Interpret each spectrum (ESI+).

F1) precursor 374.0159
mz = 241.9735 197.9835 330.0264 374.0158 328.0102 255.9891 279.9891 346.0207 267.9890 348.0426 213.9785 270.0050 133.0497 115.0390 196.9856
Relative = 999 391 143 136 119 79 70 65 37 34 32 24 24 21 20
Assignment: Mass differences fit CO2 to 330.0264, CH2O2 to 328.0102, C5H8O4 to 241.9735, C6H8O6 to 197.9835. Formula candidates: C10H14Cl2N3O8+ (score 0.30, explains 91%); C11H13NNaO10S+ (score 0.11, explains 88%). Collision energy 20.

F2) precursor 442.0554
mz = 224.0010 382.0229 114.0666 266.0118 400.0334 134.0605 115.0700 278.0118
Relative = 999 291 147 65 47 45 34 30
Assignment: Formula candidates: C16H16N3O10S+ (score 0.78, explains 92%); C19H13ClN5O6+ (score 0.13, explains 92%); C18H13N5O7P+ (score 0.09, explains 92%). Top candidate: [M+H]+ of C16H15N3O10S. Under C16H16N3O10S+: assigned ions: 400.0334 C15H14NO10S+, 382.0229 C15H12NO9S+, 266.0118 C11H8NO5S+, 224.0010 C9H6NO4S+, 134.0605 C8H8NO+, 114.0666 C4H8N3O+. Collision energy 25.

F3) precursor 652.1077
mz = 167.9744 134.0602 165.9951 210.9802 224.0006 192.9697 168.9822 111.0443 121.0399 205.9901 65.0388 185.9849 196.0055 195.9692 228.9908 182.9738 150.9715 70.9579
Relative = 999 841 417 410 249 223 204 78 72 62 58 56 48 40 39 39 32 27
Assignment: Small ions: 111.0443 C6H7O2+, 65.0388 C5H5+. Collision energy 80.

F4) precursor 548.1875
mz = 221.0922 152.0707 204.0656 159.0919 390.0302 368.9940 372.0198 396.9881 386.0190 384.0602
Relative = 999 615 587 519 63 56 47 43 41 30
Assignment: Small ions: 159.0919 C10H11N2+, 152.0707 C8H10NO2+. Often a marker: 159.0919 (tryptophan immonium); isomers are possible. Collision energy 20.

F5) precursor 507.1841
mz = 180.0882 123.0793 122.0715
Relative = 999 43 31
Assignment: Unknown. Collision energy 40.

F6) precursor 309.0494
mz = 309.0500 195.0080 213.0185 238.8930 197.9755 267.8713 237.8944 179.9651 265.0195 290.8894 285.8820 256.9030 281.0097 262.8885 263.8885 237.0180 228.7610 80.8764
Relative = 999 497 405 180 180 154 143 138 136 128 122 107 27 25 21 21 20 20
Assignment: Reads as inorganic or metal-containing ion. Estimated probability 0.65. Collision energy 20.

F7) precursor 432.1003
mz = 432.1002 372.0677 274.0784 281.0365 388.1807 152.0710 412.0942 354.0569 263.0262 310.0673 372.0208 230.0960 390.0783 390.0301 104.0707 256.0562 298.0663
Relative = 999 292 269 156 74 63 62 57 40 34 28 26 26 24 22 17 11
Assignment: Mass differences fit HF to 412.0942. Small ions: 152.0710 C8H10NO2+, 104.0707 C4H10NO2+. Collision energy 10.

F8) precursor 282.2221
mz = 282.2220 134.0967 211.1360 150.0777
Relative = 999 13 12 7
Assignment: C20H28N+; most likely C20H27N as [M+H]+. No structure assigned. Estimated probability 0.89. Collision energy 25.
Annotated peaks: 134.0967: C9H12N+; 211.1360: C15H17N+•; 282.2220: C20H28N+ precursor

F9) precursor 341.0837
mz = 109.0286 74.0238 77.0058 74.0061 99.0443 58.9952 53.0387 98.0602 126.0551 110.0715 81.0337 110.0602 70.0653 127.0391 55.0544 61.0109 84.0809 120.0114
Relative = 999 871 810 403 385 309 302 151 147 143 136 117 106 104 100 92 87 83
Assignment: Ion formula probably C14H18ClN4O2S+. Estimated probability 0.57. Collision energy 80.
Annotated peaks: 53.0387: C4H5+; 55.0544: C4H7+; 58.9952: C2H3S+; 61.0109: C2H5S+; 70.0653: C4H8N+; 74.0061: C2H4NS+; 74.0238: C2H4NO2+; 77.0058: C2H5OS+; 81.0337: C5H5O+; 84.0809: C5H10N+; 98.0602: C5H8NO+; 99.0443: C5H7O2+; 110.0602: C6H8NO+; 110.0715: C5H8N3+; 120.0114: C3H6NO2S+; 126.0551: C6H8NO2+

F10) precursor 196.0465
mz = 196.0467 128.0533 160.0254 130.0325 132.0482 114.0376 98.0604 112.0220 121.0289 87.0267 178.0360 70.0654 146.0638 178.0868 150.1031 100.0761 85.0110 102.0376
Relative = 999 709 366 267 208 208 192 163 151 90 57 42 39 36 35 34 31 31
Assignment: C6H14NO2S2+; most likely C6H13NO2S2 as [M+H]+. No structure assigned. Estimated probability 0.80. Collision energy 10.
Annotated peaks: 70.0654: C4H8N+; 85.0110: C4H5S+; 87.0267: C4H7S+; 98.0604: C5H8NO+; 100.0761: C5H10NO+; 102.0376: C4H8NS+; 112.0220: C5H6NS+; 114.0376: C5H8NS+; 128.0533: C6H10NS+; 130.0325: C5H8NOS+; 132.0482: C5H10NOS+; 146.0638: C6H12NOS+; 160.0254: C6H10NS2+; 178.0360: C6H12NOS2+; 196.0467: C6H14NO2S2+ precursor

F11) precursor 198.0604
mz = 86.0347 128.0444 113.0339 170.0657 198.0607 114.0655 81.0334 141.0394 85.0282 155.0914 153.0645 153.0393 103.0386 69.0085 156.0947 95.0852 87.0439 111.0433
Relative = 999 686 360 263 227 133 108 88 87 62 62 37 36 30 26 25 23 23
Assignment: Mass differences fit CO to 170.0657. Collision energy 10.

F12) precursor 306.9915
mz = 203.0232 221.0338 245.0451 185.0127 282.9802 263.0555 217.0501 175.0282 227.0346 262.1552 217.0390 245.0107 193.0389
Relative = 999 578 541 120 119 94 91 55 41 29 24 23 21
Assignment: Ion formula probably C13H7O7S+. Much of the strong signal is not assigned to this ion. Collision energy 30.

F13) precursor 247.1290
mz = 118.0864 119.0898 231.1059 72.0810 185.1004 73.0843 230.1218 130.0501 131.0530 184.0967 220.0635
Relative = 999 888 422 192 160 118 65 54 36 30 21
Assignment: C10H19N2O5+; most likely C10H18N2O5 as [M+H]+. No structure assigned. Much of the strong signal is not assigned to this ion. Collision energy 10.

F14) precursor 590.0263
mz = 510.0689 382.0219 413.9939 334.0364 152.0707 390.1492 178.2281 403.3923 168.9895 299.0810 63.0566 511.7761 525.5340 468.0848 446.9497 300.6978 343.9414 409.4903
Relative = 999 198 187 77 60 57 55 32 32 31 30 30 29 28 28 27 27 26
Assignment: Mass differences fit SO3 to 510.0689, C6H8O6 to 413.9939. Small ions: 152.0707 C8H10NO2+. Collision energy 10.

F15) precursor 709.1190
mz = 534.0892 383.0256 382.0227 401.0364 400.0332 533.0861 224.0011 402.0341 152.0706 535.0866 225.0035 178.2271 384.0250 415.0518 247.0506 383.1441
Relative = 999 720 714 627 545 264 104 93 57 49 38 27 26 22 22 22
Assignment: Mass differences fit C6H8O6 to 533.0861. Small ions: 152.0706 C8H10NO2+. Collision energy 10.

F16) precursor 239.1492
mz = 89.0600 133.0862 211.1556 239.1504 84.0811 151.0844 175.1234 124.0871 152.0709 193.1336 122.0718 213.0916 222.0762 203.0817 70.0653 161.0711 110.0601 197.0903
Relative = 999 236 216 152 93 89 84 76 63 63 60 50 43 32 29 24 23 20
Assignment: Tentatively pentaethylene glycol, OCCOCCOCCOCCOCCO or a related isomer (C10H22O6, [M+H]+). Estimated probability 0.57. Collision energy 25.
Annotated peaks: 89.0600: C4H9O2+; 133.0862: C6H13O3+; 239.1504: C10H23O6+ precursor
Structure candidates for C10H22O6 [M+H]+, most likely first: pentaethylene glycol, OCCOCCOCCOCCOCCO (43%); not listed (57%)

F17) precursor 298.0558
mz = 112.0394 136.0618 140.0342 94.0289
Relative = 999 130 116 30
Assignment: Formula candidates: C12H12NO8+ (score 0.87, explains 79%). Under C12H12NO8+: main product ions: 140.0342 C6H6NO3+, 112.0394 C5H6NO2+. Collision energy 60.

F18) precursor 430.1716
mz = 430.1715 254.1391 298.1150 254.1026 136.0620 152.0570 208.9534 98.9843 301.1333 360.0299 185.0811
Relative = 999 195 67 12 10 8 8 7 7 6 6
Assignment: Ion formula probably C19H28NO10+. Estimated probability 0.69. Collision energy 20.
Annotated peaks: 254.1026: C12H16NO5+; 254.1391: C13H20NO4+; 430.1715: C19H28NO10+ precursor

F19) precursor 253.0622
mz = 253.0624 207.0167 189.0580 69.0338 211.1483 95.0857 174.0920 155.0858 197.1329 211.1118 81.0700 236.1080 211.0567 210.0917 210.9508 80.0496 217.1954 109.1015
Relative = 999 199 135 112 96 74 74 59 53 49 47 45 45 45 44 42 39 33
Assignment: Mass differences fit H3PO4 to 155.0858. Small ions: 155.0858 C12H11+, 109.1015 C8H13+, 95.0857 C7H11+, 81.0700 C6H9+, 69.0338 C4H5O+. Collision energy 20.

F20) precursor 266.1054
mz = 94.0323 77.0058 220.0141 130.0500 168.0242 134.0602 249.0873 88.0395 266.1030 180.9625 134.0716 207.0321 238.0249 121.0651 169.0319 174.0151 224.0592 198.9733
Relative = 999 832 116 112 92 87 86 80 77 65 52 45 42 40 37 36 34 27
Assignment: Small ions: 134.0716 C7H8N3+, 130.0500 C5H8NO3+, 88.0395 C3H6NO2+. Formula candidates: C10H20NO5S+ (score 0.20, explains 64%). Collision energy 20.

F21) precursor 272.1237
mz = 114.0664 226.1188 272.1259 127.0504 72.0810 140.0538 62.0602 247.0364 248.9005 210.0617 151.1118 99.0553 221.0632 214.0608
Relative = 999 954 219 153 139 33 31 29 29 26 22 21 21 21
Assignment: Ion formula probably C11H18N3O5+. This scan alone may not settle the call. Estimated probability 0.86. Collision energy 20.
Annotated peaks: 72.0810: C4H10N+; 114.0664: C4H8N3O+; 127.0504: C5H7N2O2+; 226.1188: C10H16N3O3+; 272.1259: C11H18N3O5+ precursor

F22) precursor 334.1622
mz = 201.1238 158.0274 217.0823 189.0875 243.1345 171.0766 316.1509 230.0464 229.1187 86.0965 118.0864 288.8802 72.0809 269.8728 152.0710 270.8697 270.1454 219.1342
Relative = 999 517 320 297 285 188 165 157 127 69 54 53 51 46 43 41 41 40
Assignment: C13H24N3O7+; most likely C13H23N3O7 as [M+H]+. No structure assigned. This scan alone may not settle the call. Estimated probability 0.93. Collision energy 20.
Annotated peaks: 72.0809: C4H10N+; 86.0965: C5H12N+; 118.0864: C5H12NO2+; 152.0710: C8H10NO2+; 171.0766: C7H11N2O3+; 189.0875: C7H13N2O4+; 201.1238: C9H17N2O3+; 217.0823: C8H13N2O5+; 219.1342: C9H19N2O4+; 229.1187: C10H17N2O4+; 243.1345: C11H19N2O4+; 270.1454: C12H20N3O4+; 316.1509: C13H22N3O6+

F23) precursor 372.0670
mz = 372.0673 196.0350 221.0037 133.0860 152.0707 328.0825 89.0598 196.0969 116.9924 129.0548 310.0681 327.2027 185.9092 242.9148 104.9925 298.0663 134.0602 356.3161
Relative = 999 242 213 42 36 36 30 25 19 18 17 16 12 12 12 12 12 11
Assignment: Mass differences fit C6H8O6 to 196.0350. Formula candidates: C15H19NO6PS+ (score 0.69, explains 68%); C16H19ClNO5S+ (score 0.08, explains 60%). Top candidate: [M+H]+ of C15H18NO6PS. Under C15H19NO6PS+: assigned ions: 298.0663 C13H17NO3PS+, 221.0037 C7H10O4PS+, 196.0969 C10H14NO3+, 152.0707 C8H10NO2+, 134.0602 C8H8NO+, 133.0860 C6H13O3+, 129.0548 C6H9O3+, 89.0598 C4H9O2+. Collision energy 20.

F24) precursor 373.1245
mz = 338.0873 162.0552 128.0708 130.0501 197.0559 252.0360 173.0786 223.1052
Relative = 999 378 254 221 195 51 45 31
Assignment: C15H21N2O9+; most likely C15H17NO9 as [M+NH4]+. No structure assigned. Estimated probability 0.75. Collision energy 20.
Annotated peaks: 128.0708: C6H10NO2+; 130.0501: C5H8NO3+; 162.0552: C9H8NO2+; 197.0559: C8H9N2O4+; 252.0360: C7H10NO9+; 338.0873: C15H16NO8+

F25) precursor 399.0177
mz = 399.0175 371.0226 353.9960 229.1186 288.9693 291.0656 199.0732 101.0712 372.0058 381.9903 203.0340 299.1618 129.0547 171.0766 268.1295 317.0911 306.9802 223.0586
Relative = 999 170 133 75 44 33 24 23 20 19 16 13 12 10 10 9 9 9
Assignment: Mass differences fit NH3 to 381.9903, HCN to 372.0058, CO to 371.0226, CH3NO to 353.9960. Small ions: 171.0766 C7H11N2O3+, 129.0547 C6H9O3+, 101.0712 C4H9N2O+. Formula candidates: C13H17Cl2N2O6S+ (score 0.13, explains 69%). Collision energy 20.

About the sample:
Study organism: Homo sapiens
Project: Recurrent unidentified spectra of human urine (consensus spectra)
